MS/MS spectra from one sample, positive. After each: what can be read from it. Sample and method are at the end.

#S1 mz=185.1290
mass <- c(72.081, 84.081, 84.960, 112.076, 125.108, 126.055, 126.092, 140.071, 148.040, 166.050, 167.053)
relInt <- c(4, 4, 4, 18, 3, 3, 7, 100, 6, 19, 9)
annotation <- c(NA, "C5H10N+", NA, "C6H10NO+", NA, NA, "C7H12NO+", "C7H10NO2+", NA, NA, NA)
Best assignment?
Ion C9H17N2O2+, likely [M+H]+ of C9H16N2O2; structure open. Estimated probability 0.72. Retention time: 0.4 min.
Structure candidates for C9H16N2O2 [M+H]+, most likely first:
CC(=O)NCCCCCNC=C=O (in silico) 10%
N-(4-acetamidobutyl)prop-2-enamide, C=CC(=O)NCCCCNC(C)=O (in silico) 5%
other 85%

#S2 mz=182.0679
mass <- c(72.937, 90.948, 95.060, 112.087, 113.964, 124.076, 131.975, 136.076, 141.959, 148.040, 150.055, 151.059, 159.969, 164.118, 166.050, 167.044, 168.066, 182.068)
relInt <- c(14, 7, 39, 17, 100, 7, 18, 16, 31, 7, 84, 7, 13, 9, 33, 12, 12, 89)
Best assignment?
Ion formula probably C6H8N5O2+. A better scan would help confirm this. Some main peaks are unassigned, so the spectrum may be mixed. Retention time: 0.4 min.

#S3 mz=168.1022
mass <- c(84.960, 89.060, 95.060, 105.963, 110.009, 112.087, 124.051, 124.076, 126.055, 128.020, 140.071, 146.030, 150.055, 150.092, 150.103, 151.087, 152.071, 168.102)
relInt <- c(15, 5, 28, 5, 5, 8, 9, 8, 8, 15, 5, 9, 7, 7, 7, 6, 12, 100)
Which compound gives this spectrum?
Composition C9H14NO2+; not identified further. Retention time: 0.4 min.

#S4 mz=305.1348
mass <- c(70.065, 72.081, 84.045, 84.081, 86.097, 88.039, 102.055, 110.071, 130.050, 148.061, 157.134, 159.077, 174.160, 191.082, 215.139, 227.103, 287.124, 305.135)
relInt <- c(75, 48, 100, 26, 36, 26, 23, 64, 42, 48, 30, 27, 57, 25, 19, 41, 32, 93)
annotation <- c("C4H8N+", "C4H10N+", "C4H6NO+", "C5H10N+", "C5H12N+", "C3H6NO2+", "C4H8NO2+", NA, "C5H8NO3+", "C5H10NO4+", "C8H17N2O+", "C6H11N2O3+", NA, "C10H11N2O2+", "C10H19N2O3+", "C10H15N2O4+", "C12H19N2O6+", "precursor")
Which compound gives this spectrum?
Ion formula probably C12H21N2O7+. Estimated probability 0.80. Retention time: 0.4 min.
Structure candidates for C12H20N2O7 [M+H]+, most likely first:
CC(C)CC(NC(=O)NC(CCC(=O)O)C(=O)O)C(=O)O 21%
2-[[(1S)-1-carboxypentyl]carbamoylamino]pentanedioic acid, CCCCC(NC(=O)NC(CCC(=O)O)C(=O)O)C(=O)O 5%
COC(=O)C(CCC(=O)O)NC(=O)C(C)NC(=O)C(C)O (in silico) 3%
other 71%

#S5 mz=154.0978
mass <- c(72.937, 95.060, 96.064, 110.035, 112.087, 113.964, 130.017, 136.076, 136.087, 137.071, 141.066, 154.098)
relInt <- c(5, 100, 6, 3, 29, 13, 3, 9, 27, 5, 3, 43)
annotation <- c(NA, "C5H7N2+ (piece *CCc1c[nH]cn1)", NA, NA, "C5H10N3+", NA, NA, NA, "C7H10N3+", "C7H9N2O+", NA, "precursor")
Annotation?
Likely N-Acetylhistamine, CC(=O)NCCc1c[nH]cn1 (C7H11N3O, [M+H]+). A better scan would help confirm this. Estimated probability 0.85. Retention time: 0.4 min.
Structure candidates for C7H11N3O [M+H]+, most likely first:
N-Acetylhistamine, CC(=O)NCCc1c[nH]cn1 85%
other 15%

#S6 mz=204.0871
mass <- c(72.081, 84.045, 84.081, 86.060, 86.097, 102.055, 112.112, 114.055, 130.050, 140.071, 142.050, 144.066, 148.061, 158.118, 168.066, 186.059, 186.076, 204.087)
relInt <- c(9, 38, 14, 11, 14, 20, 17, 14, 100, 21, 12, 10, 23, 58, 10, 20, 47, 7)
annotation <- c("C4H10N+", "C4H6NO+", "C5H10N+", "C4H8NO+", "C5H12N+", "C4H8NO2+", NA, "C5H8NO2+", "C5H8NO3+", "C7H10NO2+", "C6H8NO3+", "C6H10NO3+", "C5H10NO4+", NA, "C8H10NO3+", NA, "C8H12NO4+", "precursor")
What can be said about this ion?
Tentatively 2-(propanoylamino)pentanedioic acid, CCC(=O)NC(CCC(=O)O)C(=O)O or a related isomer (C8H13NO5, [M+H]+). Likely class: Carboxylic acids and derivatives. Estimated probability 0.58. Retention time: 0.5 min.
Structure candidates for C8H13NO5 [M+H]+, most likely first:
2-(propanoylamino)pentanedioic acid, CCC(=O)NC(CCC(=O)O)C(=O)O 41%
other 59%

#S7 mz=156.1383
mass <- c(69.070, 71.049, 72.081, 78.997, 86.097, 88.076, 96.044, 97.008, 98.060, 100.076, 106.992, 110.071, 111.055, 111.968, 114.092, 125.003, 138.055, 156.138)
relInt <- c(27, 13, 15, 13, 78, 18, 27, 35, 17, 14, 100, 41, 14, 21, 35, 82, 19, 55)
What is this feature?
Composition C9H18NO+; not identified further. A better scan would help confirm this. Retention time: 0.5 min.

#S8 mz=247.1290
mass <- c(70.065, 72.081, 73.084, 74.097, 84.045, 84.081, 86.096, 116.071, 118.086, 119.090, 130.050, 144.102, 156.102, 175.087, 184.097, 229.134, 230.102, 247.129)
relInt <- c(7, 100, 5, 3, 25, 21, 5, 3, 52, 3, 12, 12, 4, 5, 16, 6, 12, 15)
annotation <- c("C4H8N+", "C4H10N+", NA, NA, "C4H6NO+", "C5H10N+", "C5H12N+", NA, "C5H12NO2+", NA, "C5H8NO3+", "C7H14NO2+", NA, "C10H11N2O+", "C9H14NO3+", NA, "C10H16NO5+", "precursor")
What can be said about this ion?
Tentatively gamma-glutamylvaline, CC(C)C(NC(=O)CCC(N)C(=O)O)C(=O)O (C10H18N2O5, [M+H]+). Estimated probability 0.68. Retention time: 0.5 min.
Structure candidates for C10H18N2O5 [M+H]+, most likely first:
gamma-glutamylvaline, CC(C)C(NC(=O)CCC(N)C(=O)O)C(=O)O 68%
2-amino-5-[[(1S)-1-carboxybutyl]amino]-5-oxopentanoic acid, CCCC(NC(=O)CCC(N)C(=O)O)C(=O)O 4%
other 28%

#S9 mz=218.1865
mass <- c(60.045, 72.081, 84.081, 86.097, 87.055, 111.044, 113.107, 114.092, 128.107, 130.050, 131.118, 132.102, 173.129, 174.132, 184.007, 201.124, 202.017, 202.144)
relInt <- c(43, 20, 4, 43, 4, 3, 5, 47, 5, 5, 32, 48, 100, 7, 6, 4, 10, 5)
annotation <- c("C2H6NO+", "C4H10N+", NA, "C5H12N+", NA, NA, "C6H13N2+", "C6H12NO+", "C7H14NO+", NA, "C6H15N2O+", "C6H14NO2+", "C8H17N2O2+", NA, NA, NA, NA, NA)
Identity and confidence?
Ion formula probably C10H24N3O2+. Estimated probability 0.53. Retention time: 0.5 min.

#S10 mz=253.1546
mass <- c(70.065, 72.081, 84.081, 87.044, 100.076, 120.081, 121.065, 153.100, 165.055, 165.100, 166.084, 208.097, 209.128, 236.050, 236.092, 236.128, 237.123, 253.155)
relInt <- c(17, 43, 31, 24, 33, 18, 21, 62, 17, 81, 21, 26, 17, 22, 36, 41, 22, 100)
annotation <- c("C4H8N+", "C4H10N+", "C5H10N+", "C4H7O2+", "C5H10NO+", "C8H10N+", "C8H9O+", NA, "C9H9O3+", NA, NA, "C11H14NO3+", "C11H17N2O2+", NA, NA, "C13H18NO3+", "C12H17N2O3+", "precursor")
What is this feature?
Composition C13H21N2O3+; not identified further. Likely class: Phenols. A better scan would help confirm this. Estimated probability 0.98. Retention time: 0.5 min.

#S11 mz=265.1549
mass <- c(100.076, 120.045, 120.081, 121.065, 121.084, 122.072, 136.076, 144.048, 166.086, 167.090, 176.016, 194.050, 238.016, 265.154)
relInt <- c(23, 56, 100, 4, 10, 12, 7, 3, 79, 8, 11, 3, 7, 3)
annotation <- c("C5H10NO+", "C7H6NO+", "C8H10N+", NA, NA, NA, "C8H10NO+", NA, "C9H12NO2+", NA, NA, NA, NA, "precursor")
Identity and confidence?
Tentatively 2-(5-aminopentanoylamino)-3-phenylpropanoic acid, NCCCCC(=O)NC(Cc1ccccc1)C(=O)O or a related isomer (C14H20N2O3, [M+H]+). Likely class: Carboxylic acids and derivatives. Estimated probability 0.51. Retention time: 0.5 min.
Structure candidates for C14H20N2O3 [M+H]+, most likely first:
2-(5-aminopentanoylamino)-3-phenylpropanoic acid, NCCCCC(=O)NC(Cc1ccccc1)C(=O)O 24%
2-(4-aminopentanoylamino)-3-phenylpropanoic acid, CC(N)CCC(=O)NC(Cc1ccccc1)C(=O)O 11%
2-[(4-amino-2-methylbutanoyl)amino]-3-phenylpropanoic acid, CC(CCN)C(=O)NC(Cc1ccccc1)C(=O)O 4%
other 61%

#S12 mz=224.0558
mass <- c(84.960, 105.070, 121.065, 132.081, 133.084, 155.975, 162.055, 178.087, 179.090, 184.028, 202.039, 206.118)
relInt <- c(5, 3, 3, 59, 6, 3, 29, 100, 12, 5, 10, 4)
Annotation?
Composition C10H10NO5+; not identified further. A better scan would help confirm this. Some main peaks are unassigned, so the spectrum may be mixed. Retention time: 0.5 min.

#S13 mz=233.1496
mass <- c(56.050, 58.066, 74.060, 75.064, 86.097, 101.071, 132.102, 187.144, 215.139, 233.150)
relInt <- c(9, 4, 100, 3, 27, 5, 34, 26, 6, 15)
annotation <- c("C3H6N+", NA, "C3H8NO+", NA, "C5H12N+", "C4H9N2O+", "C6H14NO2+", "C9H19N2O2+", "C10H19N2O3+", "precursor")
What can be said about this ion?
Ion C10H21N2O4+, likely [M+H]+ of C10H20N2O4; structure open. Estimated probability 0.98. Retention time: 0.6 min.
Structure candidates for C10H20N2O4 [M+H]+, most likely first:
Threonylleucine, CC(C)CC(NC(=O)C(N)C(C)O)C(=O)O 30%
Thr-Ile, CCC(C)C(NC(=O)C(N)C(C)O)C(=O)O 10%
other 60%

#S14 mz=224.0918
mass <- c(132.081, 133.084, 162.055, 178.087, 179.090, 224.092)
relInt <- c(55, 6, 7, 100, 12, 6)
annotation <- c("C9H10N+", NA, "C9H8NO2+", "C10H12NO2+", NA, "precursor")
Which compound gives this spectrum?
Tentatively 2-(carboxymethylamino)-3-phenylpropanoic acid, O=C(O)CNC(Cc1ccccc1)C(=O)O (C11H13NO4, [M+H]+). Likely class: Carboxylic acids and derivatives. Estimated probability 0.51. Retention time: 0.6 min.
Structure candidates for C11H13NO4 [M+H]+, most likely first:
2-(carboxymethylamino)-3-phenylpropanoic acid, O=C(O)CNC(Cc1ccccc1)C(=O)O 51%
other 49%

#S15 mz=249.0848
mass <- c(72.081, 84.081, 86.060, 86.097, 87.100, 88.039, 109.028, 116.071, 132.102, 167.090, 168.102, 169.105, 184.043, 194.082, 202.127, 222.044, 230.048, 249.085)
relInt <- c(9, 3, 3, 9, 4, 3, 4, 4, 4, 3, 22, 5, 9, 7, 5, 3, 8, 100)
annotation <- c("C4H10N+", "C5H10N+", "C4H8NO+", "C5H12N+", NA, "C3H6NO2+", "C6H5O2+", "C5H10NO2+", NA, NA, "C9H14NO2+", NA, NA, "C10H12NO3+", NA, NA, NA, "precursor")
Annotation?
Ion C10H14N2NaO4+, likely [M+Na]+ of C10H14N2O4; structure open. Likely class: Carboxylic acids and derivatives. Another ion of the same compound would help confirm this. Estimated probability 0.88. Retention time: 0.6 min.

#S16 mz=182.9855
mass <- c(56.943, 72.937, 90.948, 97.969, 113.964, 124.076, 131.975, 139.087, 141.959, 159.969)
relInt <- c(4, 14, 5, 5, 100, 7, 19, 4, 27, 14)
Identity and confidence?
Likely inorganic or metal-containing ion. Estimated probability 0.80. Retention time: 0.6 min.

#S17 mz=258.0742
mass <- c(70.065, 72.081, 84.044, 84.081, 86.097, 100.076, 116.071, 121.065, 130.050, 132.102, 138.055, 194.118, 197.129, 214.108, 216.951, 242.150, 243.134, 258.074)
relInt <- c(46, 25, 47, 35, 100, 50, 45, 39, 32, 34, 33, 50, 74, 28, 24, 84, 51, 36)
annotation <- c("C4H8N+", "C4H10N+", "C4H6NO+", "C5H10N+", "C5H12N+", "C5H10NO+", "C5H10NO2+", "C8H9O+", "C5H8NO3+", "C6H14NO2+", "C7H8NO2+", NA, NA, NA, NA, NA, NA, "precursor")
Annotation?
Tentatively pantothenic acid, CC(C)(CO)C(O)C(=O)NCCC(=O)O (C9H17NO5, [M+K]+). Another ion of the same compound would help confirm this. Estimated probability 0.53. Retention time: 0.6 min.

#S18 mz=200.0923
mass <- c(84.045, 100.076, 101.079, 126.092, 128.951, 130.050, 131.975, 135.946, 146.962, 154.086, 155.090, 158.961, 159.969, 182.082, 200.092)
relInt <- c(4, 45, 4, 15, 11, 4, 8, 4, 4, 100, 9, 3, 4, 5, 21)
annotation <- c(NA, "C5H10NO+", NA, "C7H12NO+", NA, NA, NA, NA, NA, "C8H12NO2+", NA, NA, NA, "C9H12NO3+", "precursor")
Identity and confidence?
Ion formula probably C9H14NO4+. Likely class: Carboxylic acids and derivatives. Estimated probability 0.88. Retention time: 0.6 min.

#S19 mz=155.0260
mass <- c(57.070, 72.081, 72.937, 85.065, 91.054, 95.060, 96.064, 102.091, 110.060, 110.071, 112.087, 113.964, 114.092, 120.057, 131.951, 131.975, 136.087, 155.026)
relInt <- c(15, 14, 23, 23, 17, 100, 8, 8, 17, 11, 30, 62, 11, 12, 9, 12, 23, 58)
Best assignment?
Small ions: 95.060 C5H7N2+, 91.054 C7H7+. Possible markers: 91.054 (benzyl or tropylium). Retention time: 0.6 min.

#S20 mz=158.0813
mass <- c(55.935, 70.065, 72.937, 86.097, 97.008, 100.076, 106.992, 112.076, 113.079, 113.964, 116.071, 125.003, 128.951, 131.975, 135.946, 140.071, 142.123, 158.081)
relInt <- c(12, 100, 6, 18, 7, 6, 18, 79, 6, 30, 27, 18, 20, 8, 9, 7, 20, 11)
annotation <- c(NA, "C4H8N+ pyrrolinium (proline/pyrrolidine immonium)", NA, "C5H12N+", NA, "C5H10NO+", NA, "C6H10NO+", NA, NA, "C5H10NO2+", NA, NA, NA, NA, "C7H10NO2+", NA, "precursor")
What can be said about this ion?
Likely N-acetylproline, CC(=O)N1CCCC1C(=O)O (C7H11NO3, [M+H]+). Estimated probability 0.72. Retention time: 0.6 min.
Structure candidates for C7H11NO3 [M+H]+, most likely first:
N-acetylproline, CC(=O)N1CCCC1C(=O)O 72%
other 28%

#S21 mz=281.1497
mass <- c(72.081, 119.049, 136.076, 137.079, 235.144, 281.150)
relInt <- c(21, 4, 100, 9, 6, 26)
annotation <- c("C4H10N+", "C8H7O+", "C8H10NO+", NA, "C13H19N2O2+", "precursor")
Annotation?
Tentatively Val-Tyr, CC(C)C(N)C(=O)NC(Cc1ccc(O)cc1)C(=O)O or a related isomer (C14H20N2O4, [M+H]+). Likely class: Carboxylic acids and derivatives. Estimated probability 0.69. Retention time: 0.6 min.
Structure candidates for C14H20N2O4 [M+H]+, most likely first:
Val-Tyr, CC(C)C(N)C(=O)NC(Cc1ccc(O)cc1)C(=O)O 22%
Tyrosyl-Valine, CC(C)C(NC(=O)C(N)Cc1ccc(O)cc1)C(=O)O 5%
other 73%

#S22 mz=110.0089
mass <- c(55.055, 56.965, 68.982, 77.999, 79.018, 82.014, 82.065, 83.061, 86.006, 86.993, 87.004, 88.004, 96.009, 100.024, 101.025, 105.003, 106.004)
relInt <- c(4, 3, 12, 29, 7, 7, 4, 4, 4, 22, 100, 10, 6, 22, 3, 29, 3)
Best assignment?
Reads as magnesium adduct ion (MgC3H4NO2+). Estimated probability 0.94. Retention time: 0.7 min.

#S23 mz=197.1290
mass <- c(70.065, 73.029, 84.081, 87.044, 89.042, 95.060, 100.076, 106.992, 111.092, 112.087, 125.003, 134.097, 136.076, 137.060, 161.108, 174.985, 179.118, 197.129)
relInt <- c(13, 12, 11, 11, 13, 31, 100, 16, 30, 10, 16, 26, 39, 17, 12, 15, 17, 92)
annotation <- c("C4H8N+", "C3H5O2+", "C5H10N+", "C4H7O2+", NA, "C5H7N2+", "C5H10NO+", NA, "C6H11N2+", NA, NA, "C9H12N+", "C8H10NO+", "C8H9O2+", "C10H13N2+", NA, "C10H15N2O+", "precursor")
What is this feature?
Ion formula probably C10H17N2O2+. Estimated probability 0.82. Retention time: 0.7 min.
Structure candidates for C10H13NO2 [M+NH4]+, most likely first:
Salsolinol, CC1NCCc2cc(O)c(O)cc21 10%
other 90%

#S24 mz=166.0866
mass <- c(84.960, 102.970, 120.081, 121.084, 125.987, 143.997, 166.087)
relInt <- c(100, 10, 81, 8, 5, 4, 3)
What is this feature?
Likely Phenylalanine, NC(Cc1ccccc1)C(=O)O (C9H11NO2, [M+H]+). Some main peaks are unassigned, so the spectrum may be mixed. Retention time: 0.7 min.

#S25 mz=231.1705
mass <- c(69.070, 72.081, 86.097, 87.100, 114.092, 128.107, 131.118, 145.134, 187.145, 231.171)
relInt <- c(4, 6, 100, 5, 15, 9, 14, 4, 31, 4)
annotation <- c("C5H9+", "C4H10N+", "C5H12N+", NA, "C6H12NO+", "C7H14NO+", "C6H15N2O+", NA, "C9H19N2O2+", "precursor")
Which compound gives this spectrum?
Tentatively H-Ile-Val-OH, CCC(C)C(N)C(=O)NC(C(=O)O)C(C)C or a related isomer (C11H22N2O3, [M+H]+). Likely class: Carboxylic acids and derivatives. Estimated probability 0.54. Retention time: 0.7 min.
Structure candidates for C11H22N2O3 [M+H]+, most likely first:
H-Ile-Val-OH, CCC(C)C(N)C(=O)NC(C(=O)O)C(C)C 49%
Leucylvaline, CC(C)CC(N)C(=O)NC(C(=O)O)C(C)C 6%
other 45%

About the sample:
Source: Homo sapiens
MS platform: Q Exactive
Preparation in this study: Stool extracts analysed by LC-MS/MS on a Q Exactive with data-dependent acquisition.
Study design: The design supports comparisons over treatment time and between disease groups.
Time: week 2
Clinical group: Crohn's disease
Material: feces
Title: Untargeted Metabolomics Samples UCSD
